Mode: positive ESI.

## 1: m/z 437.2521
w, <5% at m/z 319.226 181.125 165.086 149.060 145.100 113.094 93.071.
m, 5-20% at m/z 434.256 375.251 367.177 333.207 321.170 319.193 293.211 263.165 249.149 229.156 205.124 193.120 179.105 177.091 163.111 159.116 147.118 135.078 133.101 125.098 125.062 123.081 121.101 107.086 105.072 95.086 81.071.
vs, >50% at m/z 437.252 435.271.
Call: Low-mass fragments fit 147.118 C11H15+, 133.101 C10H13+, 123.081 C8H11O+, 121.101 C9H13+, 107.086 C8H11+, 95.086 C7H11+, 81.071 C6H9+. Observed at 7.1 min.

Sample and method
Organism: Homo sapiens
Acquired on: maXis
Preparation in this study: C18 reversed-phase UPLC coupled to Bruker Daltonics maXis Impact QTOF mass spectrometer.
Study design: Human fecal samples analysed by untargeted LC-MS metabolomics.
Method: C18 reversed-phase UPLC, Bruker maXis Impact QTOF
Material: feces
Project: ONR - Human- QTOF
